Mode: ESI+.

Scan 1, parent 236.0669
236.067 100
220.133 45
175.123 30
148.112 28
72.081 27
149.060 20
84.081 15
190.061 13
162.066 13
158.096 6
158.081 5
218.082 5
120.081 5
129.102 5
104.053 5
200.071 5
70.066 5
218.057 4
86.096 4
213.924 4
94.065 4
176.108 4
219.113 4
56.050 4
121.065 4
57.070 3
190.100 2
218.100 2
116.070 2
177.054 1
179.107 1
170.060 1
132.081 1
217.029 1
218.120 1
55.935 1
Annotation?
Tentative composition C10H10N3O4+. The call may need more than this one scan. It comes off at 46 s.

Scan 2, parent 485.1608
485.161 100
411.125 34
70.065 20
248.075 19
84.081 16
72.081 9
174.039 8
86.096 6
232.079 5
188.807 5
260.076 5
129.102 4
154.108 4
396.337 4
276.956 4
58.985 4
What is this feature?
[M+Na]+ of C17H22N10O6; best candidate, uncertain: O=c1[nH]c(NCNc2nc3c(ncn3COCCO)c(=O)[nH]2)nc2c1ncn2COCCO. Estimated probability 0.59. It comes off at 46 s.
Annotated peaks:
  485.161 C17H22N10NaO6+ (precursor)
  260.076 C9H11N5NaO3+
  129.102 C6H13N2O+
  86.096 C5H12N+
  84.081 C5H10N+
  72.081 C4H10N+
  70.065 C4H8N+
Ranked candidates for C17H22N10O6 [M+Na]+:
  O=c1[nH]c(NCNc2nc3c(ncn3COCCO)c(=O)[nH]2)nc2c1ncn2COCCO 0.59
  other 0.41

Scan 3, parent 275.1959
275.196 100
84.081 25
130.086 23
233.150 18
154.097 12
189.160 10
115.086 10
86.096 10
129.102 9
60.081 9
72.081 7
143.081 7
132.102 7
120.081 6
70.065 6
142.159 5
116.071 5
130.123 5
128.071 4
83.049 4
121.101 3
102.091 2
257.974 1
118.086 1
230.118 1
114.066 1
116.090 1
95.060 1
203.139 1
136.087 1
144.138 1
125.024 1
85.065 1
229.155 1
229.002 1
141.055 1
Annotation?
Tentative composition C13H27N2O4+. Estimated probability 0.80. It comes off at 46 s.
Annotated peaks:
  275.196 C13H27N2O4+ (precursor)
  233.150 C10H21N2O4+
  203.139 C9H19N2O3+
  189.160 C9H21N2O2+
  143.081 C6H11N2O2+
  142.159 C9H20N+
  132.102 C6H14NO2+
  130.123 C7H16NO+
  130.086 C6H12NO2+
  129.102 C6H13N2O+
  128.071 C6H10NO2+
  121.101 C9H13+
  120.081 C8H10N+
  118.086 C5H12NO2+
  116.071 C5H10NO2+
  115.086 C5H11N2O+
  102.091 C5H12NO+
  95.060 C5H7N2+
  86.096 C5H12N+
  84.081 C5H10N+
  83.049 C5H7O+
  72.081 C4H10N+
  70.065 C4H8N+
  60.081 C3H10N+
Ranked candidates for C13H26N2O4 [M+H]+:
  valinoctin A, CCCCCC(N)C(O)C(=O)NC(C(=O)O)C(C)C 0.10
  other 0.90

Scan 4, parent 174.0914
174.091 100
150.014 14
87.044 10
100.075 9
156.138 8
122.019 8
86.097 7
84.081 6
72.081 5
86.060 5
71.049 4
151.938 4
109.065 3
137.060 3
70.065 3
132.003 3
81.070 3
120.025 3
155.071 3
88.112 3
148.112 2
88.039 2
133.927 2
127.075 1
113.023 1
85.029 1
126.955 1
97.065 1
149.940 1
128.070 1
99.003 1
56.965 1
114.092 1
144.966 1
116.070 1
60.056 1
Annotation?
By mass alone: 81.070 C6H9+. It comes off at 47 s.

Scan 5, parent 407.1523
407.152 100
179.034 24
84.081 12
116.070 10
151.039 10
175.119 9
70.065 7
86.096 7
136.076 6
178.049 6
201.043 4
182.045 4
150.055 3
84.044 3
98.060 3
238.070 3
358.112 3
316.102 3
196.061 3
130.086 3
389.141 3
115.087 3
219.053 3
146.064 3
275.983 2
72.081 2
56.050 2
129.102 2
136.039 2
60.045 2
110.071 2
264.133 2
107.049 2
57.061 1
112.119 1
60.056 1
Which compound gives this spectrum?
Neutral losses: H2O to 389.141. By mass alone: 136.076 C8H10NO+, 130.086 C6H12NO2+, 116.070 C5H10NO2+, 115.087 C5H11N2O+, 110.071 C5H8N3+, 107.049 C7H7O+, 86.096 C5H12N+, 84.081 C5H10N+, 84.044 C4H6NO+, 72.081 C4H10N+, 70.065 C4H8N+, 60.045 C2H6NO+, 56.050 C3H6N+. Commonly read as 136.076 (tyrosine immonium), 86.096 (leucine or isoleucine immonium), 84.081 (lysine or pipecolate immonium), though other structures fit. It comes off at 49 s.

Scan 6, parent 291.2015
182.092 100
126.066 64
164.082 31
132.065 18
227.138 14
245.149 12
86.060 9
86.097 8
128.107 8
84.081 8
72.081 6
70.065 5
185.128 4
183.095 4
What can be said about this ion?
By mass alone: 132.065 C5H10NO3+, 128.107 C7H14NO+, 86.097 C5H12N+, 86.060 C4H8NO+, 84.081 C5H10N+, 72.081 C4H10N+, 70.065 C4H8N+. It comes off at 51 s.

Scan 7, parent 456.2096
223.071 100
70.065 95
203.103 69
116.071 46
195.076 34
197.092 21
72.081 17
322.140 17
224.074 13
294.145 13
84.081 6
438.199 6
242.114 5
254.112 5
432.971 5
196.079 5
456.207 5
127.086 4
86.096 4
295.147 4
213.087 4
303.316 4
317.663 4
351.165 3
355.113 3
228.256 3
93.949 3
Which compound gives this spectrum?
By mass alone: 116.071 C5H10NO2+, 84.081 C5H10N+, 72.081 C4H10N+, 70.065 C4H8N+. Commonly read as 70.065 (proline immonium), though other structures fit. It comes off at 52 s.

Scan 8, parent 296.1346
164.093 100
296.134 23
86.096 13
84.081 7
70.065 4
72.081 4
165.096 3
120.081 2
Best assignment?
[M+H]+ of C12H17N5O4; a weak lead is N6,N6-Dimethyladenosine, CN(C)c1ncnc2c1ncn2C1OC(CO)C(O)C1O or something close to it. Class: Purine nucleosides. Estimated probability 0.65. It comes off at 54 s.
Annotated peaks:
  296.134 C12H18N5O4+ (precursor)
  164.093 C7H10N5+
  86.096 C5H12N+
  84.081 C5H10N+
Ranked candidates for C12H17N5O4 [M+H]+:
  n6-ethyladenosine, CCNc1ncnc2c1ncn2C1OC(CO)C(O)C1O 0.30
  N6,N6-Dimethyladenosine, CN(C)c1ncnc2c1ncn2C1OC(CO)C(O)C1O 0.07
  other 0.63

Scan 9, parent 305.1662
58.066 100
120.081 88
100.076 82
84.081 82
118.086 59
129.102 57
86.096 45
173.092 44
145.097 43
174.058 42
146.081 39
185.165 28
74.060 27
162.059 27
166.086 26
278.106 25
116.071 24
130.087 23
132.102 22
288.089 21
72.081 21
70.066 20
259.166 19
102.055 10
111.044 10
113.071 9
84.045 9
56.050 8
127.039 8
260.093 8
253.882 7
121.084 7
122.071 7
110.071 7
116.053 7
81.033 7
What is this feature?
By mass alone: 132.102 C6H14NO2+, 130.087 C6H12NO2+, 120.081 C8H10N+, 116.071 C5H10NO2+, 113.071 C5H9N2O+, 102.055 C4H8NO2+, 100.076 C5H10NO+, 86.096 C5H12N+, 84.081 C5H10N+, 84.045 C4H6NO+, 81.033 C5H5O+, 74.060 C3H8NO+, 72.081 C4H10N+, 70.066 C4H8N+, 58.066 C3H8N+, 56.050 C3H6N+. Commonly read as 120.081 (phenylalanine immonium), 86.096 (leucine or isoleucine immonium), 84.081 (lysine or pipecolate immonium), though other structures fit. It comes off at 57 s.

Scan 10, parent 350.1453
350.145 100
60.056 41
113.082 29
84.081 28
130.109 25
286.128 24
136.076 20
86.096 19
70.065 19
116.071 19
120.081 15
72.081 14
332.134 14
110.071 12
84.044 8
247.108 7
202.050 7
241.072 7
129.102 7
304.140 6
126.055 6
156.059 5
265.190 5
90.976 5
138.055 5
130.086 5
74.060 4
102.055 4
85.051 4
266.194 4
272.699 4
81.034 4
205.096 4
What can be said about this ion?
Likely formula C15H19N5O5 ([M+H]+, ion C15H20N5O5+). Estimated probability 0.80. It comes off at 58 s.
Annotated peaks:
  350.145 C15H20N5O5+ (precursor)
  332.134 C15H18N5O4+
  304.140 C14H18N5O3+
  286.128 C11H18N4O5+•
  247.108 C13H15N2O3+
  241.072 C12H9N4O2+
  202.050 C11H8NO3+
  138.055 C7H8NO2+
  136.076 C8H10NO+
  130.086 C6H12NO2+
  129.102 C6H13N2O+
  126.055 C6H8NO2+
  120.081 C8H10N+
  116.071 C5H10NO2+
  113.082 C4H9N4+
  110.071 C5H8N3+
  102.055 C4H8NO2+
  86.096 C5H12N+
  84.081 C5H10N+
  84.044 C4H6NO+
  81.034 C5H5O+
  74.060 C3H8NO+
  72.081 C4H10N+
  70.065 C4H8N+

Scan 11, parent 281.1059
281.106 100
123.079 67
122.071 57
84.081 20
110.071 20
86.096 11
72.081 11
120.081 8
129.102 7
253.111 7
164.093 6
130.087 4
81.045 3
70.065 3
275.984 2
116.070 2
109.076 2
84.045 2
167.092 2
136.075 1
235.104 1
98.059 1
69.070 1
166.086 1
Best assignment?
Neutral losses: CO to 253.111. Candidate ion formulas, none certain: C12H17N4O2S+, score 0.70. The first would be C12H16N4O2S as [M+H]+. Under C12H17N4O2S+: main product ions: 253.111 C11H17N4OS+, 130.087 C6H12NO2+, 129.102 C6H13N2O+, 122.071 C6H8N3+, 120.081 C8H10N+, 110.071 C5H8N3+, 86.096 C5H12N+, 84.081 C5H10N+, 81.045 C4H5N2+, 72.081 C4H10N+. It comes off at 60 s.

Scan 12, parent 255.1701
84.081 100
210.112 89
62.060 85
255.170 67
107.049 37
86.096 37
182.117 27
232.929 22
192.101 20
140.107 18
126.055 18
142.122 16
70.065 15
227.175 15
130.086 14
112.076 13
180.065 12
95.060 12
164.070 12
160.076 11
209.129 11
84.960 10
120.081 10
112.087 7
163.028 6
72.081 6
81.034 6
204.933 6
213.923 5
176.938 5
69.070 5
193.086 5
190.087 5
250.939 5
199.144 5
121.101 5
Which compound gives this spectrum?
Tentative composition C13H23N2O3+. Estimated probability 0.55. It comes off at 61 s.
Annotated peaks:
  255.170 C13H23N2O3+ (precursor)
  227.175 C12H23N2O2+
  210.112 C11H16NO3+
  209.129 C11H17N2O2+
  199.144 C10H19N2O2+
  192.101 C11H14NO2+
  182.117 C10H16NO2+
  160.076 C10H10NO+
  142.122 C8H16NO+
  140.107 C8H14NO+
  130.086 C6H12NO2+
  126.055 C6H8NO2+
  121.101 C9H13+
  120.081 C8H10N+
  112.076 C6H10NO+
  107.049 C7H7O+
  95.060 C5H7N2+
  86.096 C5H12N+
  84.081 C5H10N+
  81.034 C5H5O+
  72.081 C4H10N+
  70.065 C4H8N+
  69.070 C5H9+
  62.060 C2H8NO+

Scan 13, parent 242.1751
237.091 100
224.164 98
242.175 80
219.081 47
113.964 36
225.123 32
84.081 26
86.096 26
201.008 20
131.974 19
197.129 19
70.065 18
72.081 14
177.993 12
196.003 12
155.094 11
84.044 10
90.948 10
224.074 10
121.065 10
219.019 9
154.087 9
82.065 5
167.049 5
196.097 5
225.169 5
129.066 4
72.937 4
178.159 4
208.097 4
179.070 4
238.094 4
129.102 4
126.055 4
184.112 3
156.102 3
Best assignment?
Tentative composition C13H24NO3+. Some main peaks are unassigned, so the spectrum may be mixed. It comes off at 62 s.

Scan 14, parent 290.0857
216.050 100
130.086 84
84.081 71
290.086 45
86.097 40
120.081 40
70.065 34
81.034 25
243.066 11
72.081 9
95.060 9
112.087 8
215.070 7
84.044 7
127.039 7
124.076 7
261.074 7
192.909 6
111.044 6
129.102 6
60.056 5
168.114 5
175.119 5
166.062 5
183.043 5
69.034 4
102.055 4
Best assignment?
By mass alone: 130.086 C6H12NO2+, 127.039 C6H7O3+, 124.076 C7H10NO+, 120.081 C8H10N+, 112.087 C5H10N3+, 95.060 C5H7N2+, 86.097 C5H12N+, 84.081 C5H10N+, 84.044 C4H6NO+, 81.034 C5H5O+, 72.081 C4H10N+, 70.065 C4H8N+. Commonly read as 120.081 (phenylalanine immonium), 86.097 (leucine or isoleucine immonium), 84.081 (lysine or pipecolate immonium), though other structures fit. Candidate ion formulas, none certain: C11H16NO8+, score 0.36. It comes off at 63 s.

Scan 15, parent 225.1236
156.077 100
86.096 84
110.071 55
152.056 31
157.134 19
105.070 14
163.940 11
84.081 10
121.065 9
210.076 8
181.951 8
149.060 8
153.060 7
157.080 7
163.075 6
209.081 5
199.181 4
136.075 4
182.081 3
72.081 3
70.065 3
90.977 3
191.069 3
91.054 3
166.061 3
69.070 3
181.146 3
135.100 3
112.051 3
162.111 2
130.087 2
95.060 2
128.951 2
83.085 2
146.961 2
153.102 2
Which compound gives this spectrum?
Tentative composition C11H17N2O3+. A better scan would help confirm this. It comes off at 65 s.

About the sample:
Sample origin: Homo sapiens
Instrument: Q Exactive
Preparation in this study: Fecal samples (200 mg in 1 ml) extracted and analysed by C18 reversed-phase UHPLC on a Thermo Q Exactive in positive mode.
Treatment: stored dry (no buffer)
Method: C18 RP UHPLC positive, Q Exactive
Material: stool
Project: Neurogerm Core buffer-stored samples.
